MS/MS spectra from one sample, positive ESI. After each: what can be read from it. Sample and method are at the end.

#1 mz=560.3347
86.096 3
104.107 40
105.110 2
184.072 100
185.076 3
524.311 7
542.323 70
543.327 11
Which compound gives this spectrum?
Precursor loses H2O to 542.323. Likely the lipid LPC 20:4;O (C28H50NO8P, [M+H]+).

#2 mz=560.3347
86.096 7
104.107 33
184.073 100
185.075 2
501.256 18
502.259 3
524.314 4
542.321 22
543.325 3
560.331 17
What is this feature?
Ion C28H51NO8P+, likely [M+H]+ of C28H50NO8P; structure open. Class: Glycerophospholipids.

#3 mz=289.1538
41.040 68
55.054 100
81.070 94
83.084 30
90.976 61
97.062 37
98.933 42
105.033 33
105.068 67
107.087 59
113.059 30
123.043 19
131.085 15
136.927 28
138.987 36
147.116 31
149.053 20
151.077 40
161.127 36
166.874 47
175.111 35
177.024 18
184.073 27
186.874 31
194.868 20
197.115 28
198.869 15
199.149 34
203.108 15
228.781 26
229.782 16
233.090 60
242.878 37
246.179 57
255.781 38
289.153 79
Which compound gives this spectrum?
Precursor loses C4H8 to 233.090. Small ions: 147.116 C11H15+, 131.085 C10H11+, 81.070 C6H9+, 55.054 C4H7+.

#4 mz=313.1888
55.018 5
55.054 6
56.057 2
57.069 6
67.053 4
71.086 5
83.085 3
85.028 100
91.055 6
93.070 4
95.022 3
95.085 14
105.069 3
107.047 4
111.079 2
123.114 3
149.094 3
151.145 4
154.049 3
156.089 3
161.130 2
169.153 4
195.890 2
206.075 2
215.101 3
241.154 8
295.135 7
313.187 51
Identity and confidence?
Best ion formula, uncertain: C17H26N2NaO2+.

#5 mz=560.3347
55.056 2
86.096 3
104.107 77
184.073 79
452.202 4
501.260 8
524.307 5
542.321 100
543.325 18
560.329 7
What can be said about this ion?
Likely the lipid LPC 20:4;O (C28H50NO8P, [M+H]+).

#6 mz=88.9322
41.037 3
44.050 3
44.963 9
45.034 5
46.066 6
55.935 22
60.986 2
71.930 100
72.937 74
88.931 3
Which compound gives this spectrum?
Likely inorganic or metal-containing ion.

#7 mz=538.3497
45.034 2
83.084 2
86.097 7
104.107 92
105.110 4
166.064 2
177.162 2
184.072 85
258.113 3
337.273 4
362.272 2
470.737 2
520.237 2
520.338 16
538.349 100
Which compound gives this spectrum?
Precursor loses H2O to 520.338. Likely the lipid LPC 18:1;O (C26H52NO8P, [M+H]+).

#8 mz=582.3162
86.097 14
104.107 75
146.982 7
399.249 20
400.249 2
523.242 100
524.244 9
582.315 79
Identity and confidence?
Precursor loses C3H9N to 523.242. Likely the lipid PC 20:3 (C28H50NO8P, [M+Na]+).

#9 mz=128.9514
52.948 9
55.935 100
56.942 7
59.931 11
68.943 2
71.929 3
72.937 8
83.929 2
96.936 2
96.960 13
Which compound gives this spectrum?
Likely inorganic or metal-containing ion.

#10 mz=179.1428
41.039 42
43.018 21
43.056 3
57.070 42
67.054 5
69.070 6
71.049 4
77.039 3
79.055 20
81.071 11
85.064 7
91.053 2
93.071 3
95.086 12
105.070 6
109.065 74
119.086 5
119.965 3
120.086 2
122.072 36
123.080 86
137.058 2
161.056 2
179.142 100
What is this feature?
Precursor loses C4H8 to 123.080. Ion C12H19O+, likely [M+H]+ of C12H18O; structure open.

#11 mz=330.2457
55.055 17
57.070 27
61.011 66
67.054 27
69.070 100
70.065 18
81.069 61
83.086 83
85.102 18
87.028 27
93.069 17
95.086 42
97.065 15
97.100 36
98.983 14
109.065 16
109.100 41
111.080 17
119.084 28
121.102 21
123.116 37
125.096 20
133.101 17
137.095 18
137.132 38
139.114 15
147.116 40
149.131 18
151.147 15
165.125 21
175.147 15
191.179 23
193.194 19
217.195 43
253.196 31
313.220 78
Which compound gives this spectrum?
Small ions: 137.132 C10H17+, 125.096 C8H13O+, 123.116 C9H15+, 83.086 C6H11+, 81.069 C6H9+, 69.070 C5H9+, 67.054 C5H7+, 57.070 C4H9+. Candidate ion formulas, none certain: C18H36NO2S+ (score 0.87, explains 66%). If right, neutral C18H35NO2S, [M+H]+.

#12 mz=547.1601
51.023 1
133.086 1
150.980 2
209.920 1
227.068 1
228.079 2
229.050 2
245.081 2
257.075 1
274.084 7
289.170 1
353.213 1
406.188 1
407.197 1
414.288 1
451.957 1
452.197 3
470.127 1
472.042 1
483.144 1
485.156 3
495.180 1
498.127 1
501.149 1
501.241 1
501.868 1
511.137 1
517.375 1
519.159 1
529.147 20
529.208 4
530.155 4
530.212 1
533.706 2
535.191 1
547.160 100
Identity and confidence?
Precursor loses H2O to 529.147. Small ions: 51.023 C4H3+. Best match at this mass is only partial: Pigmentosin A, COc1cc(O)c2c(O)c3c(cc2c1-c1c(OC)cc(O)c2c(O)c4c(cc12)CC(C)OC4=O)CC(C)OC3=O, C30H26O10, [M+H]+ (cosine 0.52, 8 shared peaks).

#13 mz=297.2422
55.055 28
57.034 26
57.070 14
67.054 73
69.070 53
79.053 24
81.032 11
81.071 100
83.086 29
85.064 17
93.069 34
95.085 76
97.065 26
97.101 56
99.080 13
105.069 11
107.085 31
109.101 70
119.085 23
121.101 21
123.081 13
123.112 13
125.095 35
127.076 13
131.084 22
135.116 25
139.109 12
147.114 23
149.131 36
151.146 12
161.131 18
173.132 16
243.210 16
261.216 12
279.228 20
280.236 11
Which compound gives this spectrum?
Precursor loses 3 H2O to 243.210. Tentatively the lipid FA 18:1;O2 (C18H34O4, [M+H-H2O]+).

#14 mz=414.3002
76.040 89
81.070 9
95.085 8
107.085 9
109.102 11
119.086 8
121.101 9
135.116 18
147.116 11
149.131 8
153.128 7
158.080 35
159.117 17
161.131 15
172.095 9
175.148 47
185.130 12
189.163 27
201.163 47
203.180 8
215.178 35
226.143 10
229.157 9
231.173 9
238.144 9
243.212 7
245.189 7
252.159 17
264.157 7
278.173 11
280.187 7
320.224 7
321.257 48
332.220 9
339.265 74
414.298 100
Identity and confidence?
Likely Glycoursodeoxycholic acid, CC(CCC(=O)NCC(=O)O)C1CCC2C3C(O)CC4CC(O)CCC4(C)C3CCC12C (C26H43NO5, [M+H-2H2O]+). Class: Steroids and steroid derivatives.
Structure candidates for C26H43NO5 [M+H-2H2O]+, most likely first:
  Glycoursodeoxycholic acid, CC(CCC(=O)NCC(=O)O)C1CCC2C3C(O)CC4CC(O)CCC4(C)C3CCC12C: 0.78
  glycodeoxycholic acid, CC(CCC(=O)NCC(=O)O)C1CCC2C3CCC4CC(O)CCC4(C)C3CC(O)C12C: 0.03
  Glycohyodeoxycholic acid, CC(CCC(=O)NCC(=O)O)C1CCC2C3CC(O)C4CC(O)CCC4(C)C3CCC12C: 0.03
  other: 0.16

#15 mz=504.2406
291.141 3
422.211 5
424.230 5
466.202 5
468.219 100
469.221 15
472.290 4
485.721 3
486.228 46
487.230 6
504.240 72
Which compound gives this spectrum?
Precursor loses H2O to 486.228, 2 H2O to 468.219.

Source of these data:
Sample origin: Homo sapiens
Instrument: 6545 Q-TOF LC/MS
Study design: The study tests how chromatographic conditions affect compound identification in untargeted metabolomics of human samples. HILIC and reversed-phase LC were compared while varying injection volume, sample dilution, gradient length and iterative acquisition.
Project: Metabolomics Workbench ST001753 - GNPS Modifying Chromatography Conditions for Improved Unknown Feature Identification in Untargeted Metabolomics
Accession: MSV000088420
